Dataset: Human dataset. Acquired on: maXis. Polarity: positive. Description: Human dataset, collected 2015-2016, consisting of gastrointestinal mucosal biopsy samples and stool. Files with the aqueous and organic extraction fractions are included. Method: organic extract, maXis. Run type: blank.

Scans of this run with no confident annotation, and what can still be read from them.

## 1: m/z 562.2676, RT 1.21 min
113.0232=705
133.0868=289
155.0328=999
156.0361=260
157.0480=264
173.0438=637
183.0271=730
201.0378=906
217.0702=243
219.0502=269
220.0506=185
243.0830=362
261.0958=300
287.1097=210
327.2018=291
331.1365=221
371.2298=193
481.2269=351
By mass alone: 113.0232 C5H5O3+.

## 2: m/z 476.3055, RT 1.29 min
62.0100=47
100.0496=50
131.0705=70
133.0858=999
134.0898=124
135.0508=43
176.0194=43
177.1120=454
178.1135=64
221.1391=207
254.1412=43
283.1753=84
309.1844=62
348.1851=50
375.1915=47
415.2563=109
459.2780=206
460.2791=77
[M+NH4]+ of C20H42O11, probably decaethylene glycol, OCCOCCOCCOCCOCCOCCOCCOCCOCCOCCO.
Ranked candidates for C20H42O11 [M+NH4]+: decaethylene glycol, OCCOCCOCCOCCOCCOCCOCCOCCOCCOCCO (0.82); not listed (0.18)
Peak formulas, by exact mass: m/z 459.2780 C20H43O11+ loss of NH3; m/z 283.1753 C12H27O7+ loss of C8H19NO4; m/z 221.1391 C10H21O5+; m/z 177.1120 C8H17O4+; m/z 176.0194 C5H6NO6+; m/z 133.0858 C6H13O3+; m/z 131.0705 C6H11O3+

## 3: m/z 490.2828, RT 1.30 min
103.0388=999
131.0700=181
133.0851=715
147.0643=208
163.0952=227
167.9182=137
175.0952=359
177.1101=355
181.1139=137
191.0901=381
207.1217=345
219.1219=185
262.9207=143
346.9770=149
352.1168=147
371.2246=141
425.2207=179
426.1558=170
By mass alone: 103.0388 C4H7O3+.

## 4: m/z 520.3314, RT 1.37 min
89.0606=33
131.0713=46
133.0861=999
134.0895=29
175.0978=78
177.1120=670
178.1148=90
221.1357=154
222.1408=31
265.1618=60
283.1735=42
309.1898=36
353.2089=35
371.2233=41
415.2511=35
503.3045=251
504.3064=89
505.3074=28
[M+NH4]+ of C22H46O12; best candidate, uncertain: undecaethylene glycol, OCCOCCOCCOCCOCCOCCOCCOCCOCCOCCOCCO. The call may need more than this one scan.
Ranked candidates for C22H46O12 [M+NH4]+: undecaethylene glycol, OCCOCCOCCOCCOCCOCCOCCOCCOCCOCCOCCO (0.51); not listed (0.49)
Peak formulas, by exact mass: m/z 503.3045 C22H47O12+ loss of NH3; m/z 371.2233 C16H35O9+ loss of C6H15NO3; m/z 283.1735 C12H27O7+; m/z 265.1618 C12H25O6+; m/z 177.1120 C8H17O4+; m/z 133.0861 C6H13O3+

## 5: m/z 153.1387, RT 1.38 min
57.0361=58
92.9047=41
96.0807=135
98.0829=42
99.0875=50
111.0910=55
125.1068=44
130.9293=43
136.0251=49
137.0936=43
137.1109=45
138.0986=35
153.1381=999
Composition C9H17N2+; not identified further.

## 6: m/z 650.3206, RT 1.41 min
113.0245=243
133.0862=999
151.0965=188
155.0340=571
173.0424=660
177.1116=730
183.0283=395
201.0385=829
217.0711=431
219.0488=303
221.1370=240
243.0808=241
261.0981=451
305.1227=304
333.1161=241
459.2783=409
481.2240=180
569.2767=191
Formula candidates: C39H44N3O6+, score 0.09.

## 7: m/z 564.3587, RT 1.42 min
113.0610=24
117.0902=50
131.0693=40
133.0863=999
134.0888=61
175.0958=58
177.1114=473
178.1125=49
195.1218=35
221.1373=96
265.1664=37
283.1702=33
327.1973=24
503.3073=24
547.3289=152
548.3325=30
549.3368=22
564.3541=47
[M+NH4]+ of C24H50O13, probably dodecaethylene glycol, OCCOCCOCCOCCOCCOCCOCCOCCOCCOCCOCCOCCO. Class: Organooxygen compounds.
Ranked candidates for C24H50O13 [M+NH4]+: dodecaethylene glycol, OCCOCCOCCOCCOCCOCCOCCOCCOCCOCCOCCOCCO (0.88); not listed (0.12)
Peak formulas, by exact mass: m/z 564.3541 C24H54NO13+ (precursor); m/z 547.3289 C24H51O13+ loss of NH3; m/z 221.1373 C10H21O5+; m/z 177.1114 C8H17O4+; m/z 175.0958 C8H15O4+; m/z 133.0863 C6H13O3+; m/z 117.0902 C6H13O2+

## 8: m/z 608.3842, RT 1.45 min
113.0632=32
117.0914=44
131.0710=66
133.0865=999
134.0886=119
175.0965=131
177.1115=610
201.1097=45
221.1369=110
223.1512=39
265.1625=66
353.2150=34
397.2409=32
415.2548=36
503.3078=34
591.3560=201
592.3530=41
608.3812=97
[M+NH4]+ of C26H54O14, probably HO-PEG13-OH, OCCOCCOCCOCCOCCOCCOCCOCCOCCOCCOCCOCCOCCO.
Ranked candidates for C26H54O14 [M+NH4]+: HO-PEG13-OH, OCCOCCOCCOCCOCCOCCOCCOCCOCCOCCOCCOCCOCCO (0.73); not listed (0.27)
Peak formulas, by exact mass: m/z 608.3812 C26H58NO14+ (precursor); m/z 592.3530 C25H54NO14+ loss of CH4; m/z 591.3560 C26H55O14+ loss of NH3; m/z 265.1625 C12H25O6+; m/z 221.1369 C10H21O5+; m/z 177.1115 C8H17O4+; m/z 175.0965 C8H15O4+; m/z 133.0865 C6H13O3+; m/z 131.0710 C6H11O3+; m/z 117.0914 C6H13O2+

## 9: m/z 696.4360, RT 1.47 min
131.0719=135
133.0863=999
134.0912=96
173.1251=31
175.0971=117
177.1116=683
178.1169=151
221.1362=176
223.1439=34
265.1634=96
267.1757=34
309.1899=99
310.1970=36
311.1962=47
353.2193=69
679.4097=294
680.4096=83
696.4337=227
[M+NH4]+ of C30H62O16; best candidate, uncertain: HO-PEG15-OH, OCCOCCOCCOCCOCCOCCOCCOCCOCCOCCOCCOCCOCCOCCOCCO.
Ranked candidates for C30H62O16 [M+NH4]+: HO-PEG15-OH, OCCOCCOCCOCCOCCOCCOCCOCCOCCOCCOCCOCCOCCOCCOCCO (0.69); not listed (0.31)
Peak formulas, by exact mass: m/z 696.4337 C30H66NO16+ (precursor); m/z 680.4096 C29H62NO16+ loss of CH4; m/z 679.4097 C30H63O16+ loss of NH3; m/z 309.1899 C14H29O7+; m/z 265.1634 C12H25O6+; m/z 221.1362 C10H21O5+; m/z 177.1116 C8H17O4+; m/z 175.0971 C8H15O4+; m/z 133.0863 C6H13O3+

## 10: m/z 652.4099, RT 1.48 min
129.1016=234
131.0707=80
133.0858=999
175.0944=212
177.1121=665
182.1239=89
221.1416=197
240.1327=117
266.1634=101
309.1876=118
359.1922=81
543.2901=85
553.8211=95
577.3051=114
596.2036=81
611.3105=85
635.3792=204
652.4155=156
[M+NH4]+ of C28H58O15, probably HO-PEG14-OH, OCCOCCOCCOCCOCCOCCOCCOCCOCCOCCOCCOCCOCCOCCO.
Ranked candidates for C28H58O15 [M+NH4]+: HO-PEG14-OH, OCCOCCOCCOCCOCCOCCOCCOCCOCCOCCOCCOCCOCCOCCO (0.83); not listed (0.17)
Peak formulas, by exact mass: m/z 652.4155 C28H62NO15+ (precursor); m/z 635.3792 C28H59O15+ loss of NH3; m/z 359.1922 C14H31O10+; m/z 309.1876 C14H29O7+; m/z 177.1121 C8H17O4+; m/z 133.0858 C6H13O3+; m/z 131.0707 C6H11O3+

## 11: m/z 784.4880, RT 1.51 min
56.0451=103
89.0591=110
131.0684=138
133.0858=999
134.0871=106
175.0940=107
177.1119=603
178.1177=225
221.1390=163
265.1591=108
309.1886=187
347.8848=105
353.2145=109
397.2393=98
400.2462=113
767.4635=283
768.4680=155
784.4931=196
[M+NH4]+ of C34H70O18, probably HO-PEG17-OH, OCCOCCOCCOCCOCCOCCOCCOCCOCCOCCOCCOCCOCCOCCOCCOCCOCCO.
Ranked candidates for C34H70O18 [M+NH4]+: HO-PEG17-OH, OCCOCCOCCOCCOCCOCCOCCOCCOCCOCCOCCOCCOCCOCCOCCOCCOCCO (0.83); not listed (0.17)
Peak formulas, by exact mass: m/z 784.4931 C34H74NO18+ (precursor); m/z 767.4635 C34H71O18+ loss of NH3; m/z 400.2462 C24H34NO4+; m/z 353.2145 C16H33O8+; m/z 309.1886 C14H29O7+; m/z 265.1591 C19H21O+; m/z 221.1390 C10H21O5+; m/z 177.1119 C8H17O4+; m/z 133.0858 C6H13O3+; m/z 89.0591 C4H9O2+

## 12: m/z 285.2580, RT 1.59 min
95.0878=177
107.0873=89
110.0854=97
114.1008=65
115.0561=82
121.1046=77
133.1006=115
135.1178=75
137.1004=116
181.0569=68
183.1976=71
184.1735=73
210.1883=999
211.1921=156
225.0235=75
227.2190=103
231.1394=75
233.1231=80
By mass alone: 135.1178 C10H15+, 133.1006 C10H13+.

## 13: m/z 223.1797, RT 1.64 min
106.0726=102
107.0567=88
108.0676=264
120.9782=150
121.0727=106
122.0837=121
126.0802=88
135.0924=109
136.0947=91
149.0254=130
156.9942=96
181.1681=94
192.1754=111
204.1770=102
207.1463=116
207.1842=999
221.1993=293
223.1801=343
Formula candidates: C13H23N2O+, score 0.29.

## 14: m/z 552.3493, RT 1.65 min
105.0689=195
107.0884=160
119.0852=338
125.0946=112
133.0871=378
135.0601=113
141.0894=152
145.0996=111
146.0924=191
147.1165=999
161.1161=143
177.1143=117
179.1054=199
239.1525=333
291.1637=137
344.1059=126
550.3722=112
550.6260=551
By mass alone: 147.1165 C11H15+, 119.0852 C9H11+.

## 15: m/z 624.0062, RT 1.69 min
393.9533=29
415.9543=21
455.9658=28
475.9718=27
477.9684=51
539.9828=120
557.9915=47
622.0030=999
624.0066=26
Likely inorganic or metal-containing ion.

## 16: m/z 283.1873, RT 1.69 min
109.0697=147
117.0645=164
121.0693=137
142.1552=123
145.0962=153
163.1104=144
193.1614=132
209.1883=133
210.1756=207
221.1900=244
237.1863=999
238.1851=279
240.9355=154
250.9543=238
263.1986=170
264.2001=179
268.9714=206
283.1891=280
Losses from the precursor: C2H2O3 to 209.1883.

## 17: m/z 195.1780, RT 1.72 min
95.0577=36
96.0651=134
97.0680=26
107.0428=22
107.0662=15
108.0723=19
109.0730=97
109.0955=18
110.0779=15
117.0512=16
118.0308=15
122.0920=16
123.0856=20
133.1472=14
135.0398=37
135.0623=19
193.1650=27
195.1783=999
Unknown.

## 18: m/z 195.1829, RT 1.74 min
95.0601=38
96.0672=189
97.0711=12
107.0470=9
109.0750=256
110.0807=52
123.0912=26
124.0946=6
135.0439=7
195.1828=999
No confident match or formula.

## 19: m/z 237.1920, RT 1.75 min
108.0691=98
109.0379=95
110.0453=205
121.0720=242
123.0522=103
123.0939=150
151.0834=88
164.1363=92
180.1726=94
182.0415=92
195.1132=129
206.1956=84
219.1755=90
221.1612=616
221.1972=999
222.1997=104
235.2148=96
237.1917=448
No annotation.

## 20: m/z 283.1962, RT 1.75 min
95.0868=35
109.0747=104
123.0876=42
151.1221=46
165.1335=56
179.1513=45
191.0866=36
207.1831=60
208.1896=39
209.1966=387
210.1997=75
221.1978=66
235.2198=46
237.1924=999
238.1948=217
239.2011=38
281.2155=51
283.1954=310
Losses from the precursor: CH2O2 to 237.1924, C2H2O3 to 209.1966.

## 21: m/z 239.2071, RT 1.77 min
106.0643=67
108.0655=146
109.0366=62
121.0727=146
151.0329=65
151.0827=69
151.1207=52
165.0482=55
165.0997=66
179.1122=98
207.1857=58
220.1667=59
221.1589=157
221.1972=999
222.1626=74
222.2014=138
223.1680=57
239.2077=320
Losses from the precursor: H2O to 221.1972. By mass alone: 108.0655 C3H10NO3+.

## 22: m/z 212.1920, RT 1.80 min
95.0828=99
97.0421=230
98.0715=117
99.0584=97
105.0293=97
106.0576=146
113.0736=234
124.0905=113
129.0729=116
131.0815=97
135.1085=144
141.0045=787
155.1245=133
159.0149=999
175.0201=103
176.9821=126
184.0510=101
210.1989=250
Not annotated.

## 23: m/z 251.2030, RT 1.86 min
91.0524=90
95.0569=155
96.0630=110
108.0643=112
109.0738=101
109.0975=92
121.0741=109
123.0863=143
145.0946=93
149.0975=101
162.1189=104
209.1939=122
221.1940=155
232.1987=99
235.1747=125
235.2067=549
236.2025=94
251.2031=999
Losses from the precursor: C2H2O to 209.1939.

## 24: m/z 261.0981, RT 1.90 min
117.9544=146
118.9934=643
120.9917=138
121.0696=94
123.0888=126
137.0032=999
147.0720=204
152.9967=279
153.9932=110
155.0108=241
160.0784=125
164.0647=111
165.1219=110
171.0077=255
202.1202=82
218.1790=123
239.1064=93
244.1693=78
No confident match or formula.

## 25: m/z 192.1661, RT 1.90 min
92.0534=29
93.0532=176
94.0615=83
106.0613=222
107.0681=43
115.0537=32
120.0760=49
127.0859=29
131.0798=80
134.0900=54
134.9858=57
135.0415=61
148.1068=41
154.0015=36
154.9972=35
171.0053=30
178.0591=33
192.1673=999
Not annotated.
